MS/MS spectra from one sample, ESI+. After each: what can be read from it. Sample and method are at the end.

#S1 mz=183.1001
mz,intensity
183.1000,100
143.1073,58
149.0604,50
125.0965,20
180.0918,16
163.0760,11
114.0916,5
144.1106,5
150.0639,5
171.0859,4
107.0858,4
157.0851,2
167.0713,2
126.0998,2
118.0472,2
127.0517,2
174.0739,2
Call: Tentative formulas, best first: C10H15O3+, score 0.20. Elutes at 60 s.

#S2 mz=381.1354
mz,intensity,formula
381.1353,100,C20H22NaO6+ (precursor)
105.0346,14,C7H5O+
195.0078,12,
379.2157,11,
379.2467,9,
209.1171,7,
133.0996,7,
125.0972,7,C8H13O+
243.1007,7,
121.0665,6,C8H9O+
259.0941,6,
131.0870,6,C10H11+
149.0627,6,
179.0707,6,C10H11O3+
337.1717,6,
135.1185,5,C10H15+
293.2148,5,
Call: Likely formula C20H22O6 ([M+Na]+, ion C20H22NaO6+). Likely class: Benzene and substituted derivatives. Another ion of the same compound would help confirm this. (p = 0.79). Elutes at 354 s.

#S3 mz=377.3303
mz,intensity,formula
89.0604,100,
133.0872,65,
85.1025,38,C6H13+
195.1245,34,C8H19O5+
71.0869,14,C5H11+
151.0990,12,
177.1146,10,
149.0627,6,
99.1189,5,C7H15+
127.1498,5,C9H19+
230.1538,4,
145.1031,4,
107.0705,4,
90.0639,4,
69.0728,3,
134.0937,3,
196.1290,3,
86.1055,3,
111.1187,3,
79.0564,2,
Call: Ion formula probably C21H45O5+. Another ion of the same compound would help confirm this. (p = 0.86). Elutes at 453 s.

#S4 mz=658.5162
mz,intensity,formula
133.0870,100,C6H13O3+
89.0607,60,C4H9O2+
177.1141,60,C8H17O4+
658.5171,28,C33H72NO11+ (precursor)
641.4876,23,C33H69O11+ loss of NH3
183.2133,21,
221.1399,14,C10H21O5+
459.2851,13,C20H43O11+
315.2910,10,C19H39O3+
271.2661,10,C17H35O2+
85.1021,9,C6H13+
134.0906,9,
113.1328,7,C8H17+
141.1650,7,C10H21+
642.4929,7,
117.0928,7,C6H13O2+
178.1168,7,
127.1491,7,C9H19+
99.1182,6,C7H15+
265.1671,5,C12H25O6+
227.2397,5,C15H31O+
460.2883,4,
Call: Likely formula C33H68O11 ([M+NH4]+, ion C33H72NO11+). Likely class: Organooxygen compounds. (p = 0.99). Elutes at 455 s.
Candidates for C33H68O11 [M+NH4]+, with the chance of each: C13-Alcohol-10-ethoxylate, CCCCCCCCCCCCCOCCOCCOCCOCCOCCOCCOCCOCCOCCOCCO 0.26 | CC(C)CCCCCCCCCCOCCOCCOCCOCCOCCOCCOCCOCCOCCOCCO 0.09 | something else 0.65

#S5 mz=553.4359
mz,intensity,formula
133.0873,100,C6H13O3+
89.0606,77,C4H9O2+
177.1137,42,C8H17O4+
85.1014,15,C6H13+
183.2131,14,C13H27+
371.2321,10,C16H35O9+
519.3038,9,
117.0915,8,C6H13O2+
134.0913,7,
90.0632,6,
327.2032,6,C14H31O8+
551.3441,5,
71.0875,5,C5H11+
99.1171,4,C7H15+
127.1484,4,C9H19+
221.1395,4,C10H21O5+
87.0443,4,C4H7O2+
178.1168,4,
296.1977,3,
111.1184,3,
195.1270,3,
509.4140,3,
Call: Likely formula C29H60O9 ([M+H]+, ion C29H61O9+). A better scan would help confirm this. (p = 0.77). Elutes at 457 s.
Candidates for C29H60O9 [M+H]+, with the chance of each: CCCCCCCCCCCCCOCCOCCOCCOCCOCCOCCOCCOCCO 0.26 | CC(C)CCCCCCCCCCOCCOCCOCCOCCOCCOCCOCCOCCO 0.03 | something else 0.71

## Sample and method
Organism: Homo sapiens
Mass spectrometer: maXis
Study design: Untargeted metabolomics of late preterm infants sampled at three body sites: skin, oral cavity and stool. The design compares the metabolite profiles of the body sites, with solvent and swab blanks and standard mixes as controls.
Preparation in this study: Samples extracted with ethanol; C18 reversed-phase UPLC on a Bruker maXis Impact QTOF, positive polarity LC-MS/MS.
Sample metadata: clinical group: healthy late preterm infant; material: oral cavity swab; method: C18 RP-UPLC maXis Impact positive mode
